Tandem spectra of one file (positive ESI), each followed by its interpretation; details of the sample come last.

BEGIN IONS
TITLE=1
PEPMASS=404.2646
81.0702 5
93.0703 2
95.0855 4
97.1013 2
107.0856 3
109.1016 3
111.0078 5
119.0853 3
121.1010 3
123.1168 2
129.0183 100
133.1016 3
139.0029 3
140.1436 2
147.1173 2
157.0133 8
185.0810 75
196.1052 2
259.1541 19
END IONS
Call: Ion C20H38NO7+, likely [M+NH4]+ of C20H34O7; structure open. Likely class: Carboxylic acids and derivatives. It comes off at 637 s.
Peaks:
81.0702 C6H9+
111.0078 C5H3O3+
129.0183 C5H5O4+
157.0133 C6H5O5+
185.0810 C9H13O4+
259.1541 C13H23O5+

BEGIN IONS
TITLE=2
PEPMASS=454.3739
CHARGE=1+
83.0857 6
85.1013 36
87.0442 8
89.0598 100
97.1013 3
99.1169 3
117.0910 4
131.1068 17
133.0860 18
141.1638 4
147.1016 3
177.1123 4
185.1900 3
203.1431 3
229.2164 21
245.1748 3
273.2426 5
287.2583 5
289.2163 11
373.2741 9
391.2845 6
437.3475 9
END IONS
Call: Tentatively CCCCCCCCCCCOCCOCCOCCOCCOCCOCCO or a related isomer (C23H48O7, [M+NH4]+). Likely class: Organooxygen compounds. It comes off at 638 s.
Peaks:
83.0857 C6H11+
85.1013 C6H13+
87.0442 C4H7O2+
89.0598 C4H9O2+
117.0910 C6H13O2+
131.1068 C7H15O2+
133.0860 C6H13O3+
177.1123 C8H17O4+
229.2164 C14H29O2+
437.3475 C23H49O7+ loss of NH3

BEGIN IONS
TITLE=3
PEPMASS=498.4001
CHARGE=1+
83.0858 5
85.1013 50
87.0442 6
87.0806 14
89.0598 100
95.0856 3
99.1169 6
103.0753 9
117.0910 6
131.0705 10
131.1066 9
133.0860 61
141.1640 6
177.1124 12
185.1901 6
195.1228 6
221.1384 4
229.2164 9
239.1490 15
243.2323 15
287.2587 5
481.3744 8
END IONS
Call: Tentatively CCCCCCCCCCCOCCOCCOCCOCCOCCOCCOCCO or a related isomer (C25H52O8, [M+NH4]+). Likely class: Organooxygen compounds. It comes off at 639 s.
Peaks:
83.0858 C6H11+
85.1013 C6H13+
87.0442 C4H7O2+
87.0806 C5H11O+
89.0598 C4H9O2+
99.1169 C7H15+
103.0753 C5H11O2+
117.0910 C6H13O2+
131.0705 C6H11O3+
131.1066 C7H15O2+
133.0860 C6H13O3+
141.1640 C10H21+
177.1124 C8H17O4+
185.1901 C12H25O+
195.1228 C8H19O5+
221.1384 C10H21O5+
229.2164 C14H29O2+
239.1490 C10H23O6+
243.2323 C15H31O2+
481.3744 C25H53O8+ loss of NH3

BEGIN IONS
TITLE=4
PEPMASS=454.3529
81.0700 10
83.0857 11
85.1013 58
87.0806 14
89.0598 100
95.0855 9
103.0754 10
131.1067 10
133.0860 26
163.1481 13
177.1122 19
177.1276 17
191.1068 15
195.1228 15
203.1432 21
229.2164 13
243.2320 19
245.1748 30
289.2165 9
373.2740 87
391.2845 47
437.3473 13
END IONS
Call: Best ion formula, uncertain: C26H48NO5+. This scan alone may not settle the call. It comes off at 640 s.
Peaks:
81.0700 C6H9+
83.0857 C6H11+
85.1013 C6H13+
87.0806 C5H11O+
95.0855 C7H11+
103.0754 C5H11O2+
131.1067 C7H15O2+
163.1481 C12H19+
177.1276 C12H17O+
191.1068 C12H15O2+
195.1228 C8H19O5+
203.1432 C14H19O+
229.2164 C14H29O2+
243.2320 C15H31O2+
245.1748 C13H25O4+
373.2740 C24H37O3+ loss of C2H11NO2
391.2845 C24H39O4+ loss of C2H9NO

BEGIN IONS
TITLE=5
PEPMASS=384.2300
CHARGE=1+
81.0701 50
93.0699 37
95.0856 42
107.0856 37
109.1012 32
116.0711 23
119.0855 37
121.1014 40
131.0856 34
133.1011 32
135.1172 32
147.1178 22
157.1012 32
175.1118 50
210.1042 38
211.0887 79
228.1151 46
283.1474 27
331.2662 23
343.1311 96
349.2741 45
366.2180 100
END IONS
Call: Best ion formula, uncertain: C21H35ClNO3+. It comes off at 640 s.
Peaks:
81.0701 C6H9+
93.0699 C7H9+
95.0856 C7H11+
107.0856 C8H11+
109.1012 C8H13+
116.0711 C5H10NO2+
119.0855 C9H11+
121.1014 C9H13+
131.0856 C10H11+
133.1011 C10H13+
135.1172 C10H15+
147.1178 C11H15+
157.1012 C12H13+
175.1118 C12H15O+
210.1042 C12H17ClN+
211.0887 C12H16ClO+
228.1151 C12H19ClNO+
Ranked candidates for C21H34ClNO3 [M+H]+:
CC(C)(C)C=CCCC(=O)NCCC(=CCl)C1C(=O)C(C)(C)CCC1O (in silico) (10%)
other (90%)

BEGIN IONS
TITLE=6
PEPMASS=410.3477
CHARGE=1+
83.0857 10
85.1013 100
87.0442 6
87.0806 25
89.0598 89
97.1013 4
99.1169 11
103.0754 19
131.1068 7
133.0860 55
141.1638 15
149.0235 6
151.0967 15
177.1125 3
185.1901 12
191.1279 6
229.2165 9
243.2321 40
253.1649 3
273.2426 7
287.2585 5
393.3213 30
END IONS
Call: Tentatively 2-[2-[2-[2-(2-undecoxyethoxy)ethoxy]ethoxy]ethoxy]ethanol, CCCCCCCCCCCOCCOCCOCCOCCOCCO or a related isomer (C21H44O6, [M+NH4]+). Likely class: Organooxygen compounds. It comes off at 641 s.
Peaks:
83.0857 C6H11+
85.1013 C6H13+
87.0442 C4H7O2+
87.0806 C5H11O+
99.1169 C7H15+
103.0754 C5H11O2+
131.1068 C7H15O2+
141.1638 C10H21+
151.0967 C6H15O4+
185.1901 C12H25O+
191.1279 C9H19O4+
393.3213 C21H45O6+ loss of NH3

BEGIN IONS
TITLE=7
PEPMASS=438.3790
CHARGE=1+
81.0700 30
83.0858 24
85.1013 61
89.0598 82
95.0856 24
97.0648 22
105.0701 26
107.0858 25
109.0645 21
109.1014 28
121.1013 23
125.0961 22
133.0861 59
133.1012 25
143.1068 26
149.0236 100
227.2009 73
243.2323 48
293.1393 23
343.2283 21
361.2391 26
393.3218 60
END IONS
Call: Ion C23H52NO6+, likely [M+NH4]+ of C23H48O6; structure open. It comes off at 641 s.
Peaks:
81.0700 C6H9+
83.0858 C6H11+
85.1013 C6H13+
95.0856 C7H11+
97.0648 C6H9O+
105.0701 C8H9+
107.0858 C8H11+
109.0645 C7H9O+
109.1014 C8H13+
121.1013 C9H13+
125.0961 C8H13O+
133.1012 C10H13+
143.1068 C8H15O2+
227.2009 C14H27O2+
393.3218 C21H45O6+ loss of C2H7N

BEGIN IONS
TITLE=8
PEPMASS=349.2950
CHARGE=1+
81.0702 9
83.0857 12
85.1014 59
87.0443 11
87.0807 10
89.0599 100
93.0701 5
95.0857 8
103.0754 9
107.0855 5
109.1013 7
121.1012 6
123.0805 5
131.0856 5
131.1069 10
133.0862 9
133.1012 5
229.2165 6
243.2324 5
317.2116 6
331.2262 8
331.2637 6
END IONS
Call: Ion C19H41O5+, likely [M+H]+ of C19H40O5; structure open. It comes off at 642 s.
Peaks:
81.0702 C6H9+
83.0857 C6H11+
85.1014 C6H13+
87.0443 C4H7O2+
87.0807 C5H11O+
93.0701 C7H9+
95.0857 C7H11+
103.0754 C5H11O2+
107.0855 C8H11+
109.1013 C8H13+
121.1012 C9H13+
123.0805 C8H11O+
131.0856 C10H11+
131.1069 C7H15O2+
133.1012 C10H13+
229.2165 C14H29O2+
243.2324 C15H31O2+
Ranked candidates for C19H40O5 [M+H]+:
CCCCCCCCCCOCCOCCOCCOCC(C)O (in silico) (8%)
CCCCCCCCCCOCC(C)OCCOCCOCCO (in silico) (3%)
CCCCCCCCCCOCCOCCOCCOCCCO (in silico) (3%)
other (86%)

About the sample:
Source given for the study: environmental samples
MS platform: Q Exactive
Study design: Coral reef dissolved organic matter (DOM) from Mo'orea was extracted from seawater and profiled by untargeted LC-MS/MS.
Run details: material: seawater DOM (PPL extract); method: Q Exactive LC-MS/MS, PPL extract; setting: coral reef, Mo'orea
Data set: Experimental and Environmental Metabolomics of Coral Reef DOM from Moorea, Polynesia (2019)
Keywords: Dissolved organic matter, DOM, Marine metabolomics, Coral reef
